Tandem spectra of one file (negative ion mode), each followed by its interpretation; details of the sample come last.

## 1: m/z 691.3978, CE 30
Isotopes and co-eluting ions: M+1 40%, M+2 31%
59.0125(46)
100.8523(15)
108.0256(15)
112.9842(35)
120.9300(15)
205.1575(18)
277.1812(89) "C17H25O3-"
347.2213(66) "C21H31O4-"
348.2254(21)
351.0930(17) "C25H16Cl-"
395.2424(19) "C22H35O6-"
437.2544(100) "C24H37O7-"
650.7406(18)
655.4213(68) "C39H59O8- (loss of HCl)"
685.6518(18)
Call: [M+Cl]- of C39H60O8; best candidate, uncertain: CC(C)(C)c1cc(CCC(=O)OCC(CO)(CO)COC(=O)CCc2cc(C(C)(C)C)c(O)c(C(C)(C)C)c2)cc(C(C)(C)C)c1O. Retention time: 1.1 min.
Candidates for C39H60O8 [M+Cl]-, with the chance of each: CC(C)(C)c1cc(CCC(=O)OCC(CO)(CO)COC(=O)CCc2cc(C(C)(C)C)c(O)c(C(C)(C)C)c2)cc(C(C)(C)C)c1O 0.52; something else 0.48

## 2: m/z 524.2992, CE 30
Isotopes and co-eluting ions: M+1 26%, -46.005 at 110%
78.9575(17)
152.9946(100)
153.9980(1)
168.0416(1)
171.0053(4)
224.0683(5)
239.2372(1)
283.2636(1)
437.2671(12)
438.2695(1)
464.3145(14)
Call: Composition C24H47NO9P-; not identified further. Another ion of the same compound would help confirm this. Retention time: 1.3 min.

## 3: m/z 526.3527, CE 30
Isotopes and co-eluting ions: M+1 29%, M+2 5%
78.9575(17)
152.9947(45) "C3H6O5P-"
153.9982(8)
154.9992(5)
168.0420(9) "C4H11NO4P-"
171.0049(2)
229.9072(1)
377.2458(7) "C19H38O5P-"
395.2555(2)
438.2710(4)
439.2723(2)
465.3162(2)
466.3298(100) "C23H49NO6P- (loss of C2H4O2)"
467.3335(10)
Call: Tentatively the lipid LPC O-16:0 (C24H52NO6P, [M+HCOO]-). Retention time: 1.3 min.

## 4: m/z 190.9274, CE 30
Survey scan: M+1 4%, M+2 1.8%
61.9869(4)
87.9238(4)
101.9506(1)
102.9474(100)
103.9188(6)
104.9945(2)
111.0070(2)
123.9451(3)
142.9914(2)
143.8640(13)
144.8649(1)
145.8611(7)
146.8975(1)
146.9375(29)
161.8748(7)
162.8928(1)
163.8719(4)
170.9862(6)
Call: Likely inorganic or metal-containing ion. Retention time: 1.3 min.

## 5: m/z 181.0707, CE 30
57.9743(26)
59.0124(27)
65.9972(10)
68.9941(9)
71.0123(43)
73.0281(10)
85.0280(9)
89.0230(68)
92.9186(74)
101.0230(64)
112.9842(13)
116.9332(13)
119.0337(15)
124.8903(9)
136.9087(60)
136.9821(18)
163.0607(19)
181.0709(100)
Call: Composition C6H13O6-; not identified further. The spectrum may be mixed. Retention time: 1.4 min.

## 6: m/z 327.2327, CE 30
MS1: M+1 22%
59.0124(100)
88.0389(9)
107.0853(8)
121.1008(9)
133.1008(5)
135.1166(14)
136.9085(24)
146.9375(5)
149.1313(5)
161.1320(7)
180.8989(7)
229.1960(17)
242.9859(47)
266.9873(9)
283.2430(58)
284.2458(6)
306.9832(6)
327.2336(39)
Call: Tentative composition C22H31O2-. The call may need more than this one scan. Retention time: 1.4 min.

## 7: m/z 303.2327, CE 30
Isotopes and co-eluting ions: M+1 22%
59.0124(20)
69.0332(1)
71.0123(1)
83.0487(2)
163.0755(1) "C10H11O2-"
177.0912(1) "C11H13O2-"
177.1636(1)
205.1954(4) "C15H25- (loss of C5H6O2)"
216.9884(1)
217.1956(1)
231.2107(2) "C17H27- (loss of C3H4O2)"
254.9867(1)
259.2429(16) "C19H31- (loss of CO2)"
260.2460(1)
282.9791(2)
285.2231(2) "C20H29O- (loss of H2O)"
301.2173(1)
303.2328(100) "C20H31O2- (precursor)"
Call: Composition C20H31O2-; not identified further. Class: Fatty Acyls. May be an in-source fragment. Retention time: 1.5 min.

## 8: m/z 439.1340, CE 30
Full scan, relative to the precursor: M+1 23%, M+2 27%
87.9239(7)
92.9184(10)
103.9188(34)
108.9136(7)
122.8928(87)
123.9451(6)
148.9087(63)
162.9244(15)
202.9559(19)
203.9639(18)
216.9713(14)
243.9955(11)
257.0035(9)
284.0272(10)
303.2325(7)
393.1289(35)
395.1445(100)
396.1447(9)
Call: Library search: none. Formula: undetermined. Losses from the precursor: CO2 to 395.1445, CH2O2 to 393.1289. Retention time: 1.6 min.

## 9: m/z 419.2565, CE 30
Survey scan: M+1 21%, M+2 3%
152.9947(16) "C3H6O5P-"
283.2641(100) "C18H35O2-"
284.2674(6)
294.9801(1)
375.3270(1)
Call: Tentatively CPA(18:0/0:0), CCCCCCCCCCCCCCCCCC(=O)OCC1COP(=O)(O)O1 or a related isomer (C21H41O6P, [M-H]-). Class: Glycerophospholipids. Retention time: 1.6 min.
Candidates for C21H41O6P [M-H]-, with the chance of each: CPA(18:0/0:0), CCCCCCCCCCCCCCCCCC(=O)OCC1COP(=O)(O)O1 0.59; something else 0.41

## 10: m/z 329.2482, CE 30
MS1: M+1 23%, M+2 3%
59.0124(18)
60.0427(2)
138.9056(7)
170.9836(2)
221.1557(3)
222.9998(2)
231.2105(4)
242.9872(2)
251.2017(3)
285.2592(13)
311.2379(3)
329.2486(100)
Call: Tentative composition C22H33O2-. The call may need more than this one scan. Retention time: 1.6 min.

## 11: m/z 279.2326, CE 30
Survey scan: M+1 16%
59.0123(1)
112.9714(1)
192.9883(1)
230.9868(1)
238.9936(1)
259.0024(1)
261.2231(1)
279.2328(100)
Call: Tentative composition C18H31O2-. Retention time: 1.6 min.

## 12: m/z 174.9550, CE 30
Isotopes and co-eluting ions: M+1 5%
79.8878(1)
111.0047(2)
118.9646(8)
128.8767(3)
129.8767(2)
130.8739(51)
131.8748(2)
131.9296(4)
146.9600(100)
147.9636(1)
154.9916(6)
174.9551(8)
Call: Likely inorganic or metal-containing ion. Retention time: 1.7 min.

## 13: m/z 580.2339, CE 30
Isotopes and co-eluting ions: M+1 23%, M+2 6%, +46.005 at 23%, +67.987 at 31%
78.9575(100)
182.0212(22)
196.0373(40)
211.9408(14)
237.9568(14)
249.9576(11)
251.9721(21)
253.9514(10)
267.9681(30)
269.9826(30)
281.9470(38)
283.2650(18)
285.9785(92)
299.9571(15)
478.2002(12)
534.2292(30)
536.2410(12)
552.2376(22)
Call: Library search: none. Formula: undetermined. Losses from the precursor: CO to 552.2376, CH2O2 to 534.2292. Retention time: 1.7 min.

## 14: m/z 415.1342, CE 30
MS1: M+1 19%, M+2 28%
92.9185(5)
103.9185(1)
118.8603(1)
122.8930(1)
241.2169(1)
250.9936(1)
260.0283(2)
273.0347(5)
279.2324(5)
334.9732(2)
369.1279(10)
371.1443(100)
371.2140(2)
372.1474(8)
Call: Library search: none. Ranked ion formulas (unconfirmed): C29H19O3- 0.77. If C29H19O3-: main product ions: 371.1443 C28H19O-, 369.1279 C28H17O-. Losses from the precursor: CO2 to 371.1443. Retention time: 1.7 min.

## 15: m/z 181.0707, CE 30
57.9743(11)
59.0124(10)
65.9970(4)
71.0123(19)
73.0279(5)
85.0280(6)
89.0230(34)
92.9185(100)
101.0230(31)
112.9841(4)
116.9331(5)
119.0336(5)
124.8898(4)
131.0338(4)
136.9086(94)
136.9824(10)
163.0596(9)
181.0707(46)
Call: Composition C6H13O6-; not identified further. Much of the strong signal is not assigned to this ion. The spectrum may be mixed. Retention time: 1.8 min.

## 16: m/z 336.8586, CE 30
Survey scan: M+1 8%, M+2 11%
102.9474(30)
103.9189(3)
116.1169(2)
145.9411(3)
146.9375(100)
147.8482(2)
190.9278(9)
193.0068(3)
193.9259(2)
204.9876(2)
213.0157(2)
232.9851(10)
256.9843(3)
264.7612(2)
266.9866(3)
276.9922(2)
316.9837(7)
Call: Likely inorganic or metal-containing ion. Retention time: 1.8 min.

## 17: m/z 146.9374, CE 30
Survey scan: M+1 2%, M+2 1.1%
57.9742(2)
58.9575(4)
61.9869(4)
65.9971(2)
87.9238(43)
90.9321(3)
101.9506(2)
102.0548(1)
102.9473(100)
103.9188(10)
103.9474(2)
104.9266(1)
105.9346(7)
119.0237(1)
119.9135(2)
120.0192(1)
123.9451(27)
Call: Likely inorganic or metal-containing ion. Retention time: 1.9 min.

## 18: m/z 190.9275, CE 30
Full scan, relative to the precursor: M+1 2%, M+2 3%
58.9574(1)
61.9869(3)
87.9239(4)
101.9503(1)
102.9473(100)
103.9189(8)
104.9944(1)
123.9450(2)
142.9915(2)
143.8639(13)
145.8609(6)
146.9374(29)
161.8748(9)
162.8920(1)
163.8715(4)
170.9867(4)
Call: Likely inorganic or metal-containing ion. Retention time: 1.9 min.

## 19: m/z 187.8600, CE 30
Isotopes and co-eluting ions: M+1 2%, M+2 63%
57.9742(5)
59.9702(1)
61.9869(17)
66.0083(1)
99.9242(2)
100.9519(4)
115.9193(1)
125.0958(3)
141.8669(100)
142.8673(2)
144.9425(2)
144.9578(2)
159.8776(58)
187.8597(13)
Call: Likely inorganic or metal-containing ion. Retention time: 1.9 min.

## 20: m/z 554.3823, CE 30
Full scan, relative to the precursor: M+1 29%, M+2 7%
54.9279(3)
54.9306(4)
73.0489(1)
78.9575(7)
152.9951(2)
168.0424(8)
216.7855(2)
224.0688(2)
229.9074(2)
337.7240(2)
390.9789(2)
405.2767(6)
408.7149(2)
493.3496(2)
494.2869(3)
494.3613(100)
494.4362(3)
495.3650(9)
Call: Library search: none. Ranked ion formulas (unconfirmed): C27H57NO8P- 0.76. If C27H57NO8P-: main product ions: 494.3613 C25H53NO6P-, 405.2767 C21H42O5P-, 168.0424 C4H11NO4P-. Losses from the precursor: C2H4O2 to 494.3613. Retention time: 1.9 min.

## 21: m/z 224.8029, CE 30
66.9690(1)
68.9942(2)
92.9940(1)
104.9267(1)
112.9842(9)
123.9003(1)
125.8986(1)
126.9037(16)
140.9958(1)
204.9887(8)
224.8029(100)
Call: Likely inorganic or metal-containing ion. Retention time: 1.9 min.

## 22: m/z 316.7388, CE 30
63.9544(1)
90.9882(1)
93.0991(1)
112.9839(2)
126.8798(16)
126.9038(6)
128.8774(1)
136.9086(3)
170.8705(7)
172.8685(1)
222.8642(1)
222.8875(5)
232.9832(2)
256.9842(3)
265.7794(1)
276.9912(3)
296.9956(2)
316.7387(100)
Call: Likely inorganic or metal-containing ion. Retention time: 2.0 min.

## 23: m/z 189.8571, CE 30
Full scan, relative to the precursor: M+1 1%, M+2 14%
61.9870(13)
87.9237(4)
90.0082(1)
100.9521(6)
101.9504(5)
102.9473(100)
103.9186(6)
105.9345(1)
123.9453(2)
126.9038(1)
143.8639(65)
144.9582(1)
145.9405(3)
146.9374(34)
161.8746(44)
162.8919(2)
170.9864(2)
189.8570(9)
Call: Likely inorganic or metal-containing ion. Retention time: 2.0 min.

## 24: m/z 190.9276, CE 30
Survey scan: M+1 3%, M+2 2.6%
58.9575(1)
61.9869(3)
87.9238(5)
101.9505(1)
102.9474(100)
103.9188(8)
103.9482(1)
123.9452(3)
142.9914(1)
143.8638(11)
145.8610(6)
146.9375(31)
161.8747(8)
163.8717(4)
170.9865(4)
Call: Likely inorganic or metal-containing ion. Retention time: 2.3 min.

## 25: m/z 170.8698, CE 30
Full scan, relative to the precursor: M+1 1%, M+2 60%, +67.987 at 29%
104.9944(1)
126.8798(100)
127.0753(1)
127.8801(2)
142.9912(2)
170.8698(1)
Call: Likely inorganic or metal-containing ion. Retention time: 2.3 min.

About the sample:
Sample origin: Homo sapiens
Acquired on: Thermo LTQ XL
Method: reversed phase C18 UPLC, LTQ XL
Material: lung tissue
This injection: chromatography: Reversed phase; ACQUITY UPLC BEH C18 (50 x 2.1mm,1.7um)
Data set: Tissue Lipidomic Profiling for Detection of Non-Small Cell Lung Cancer
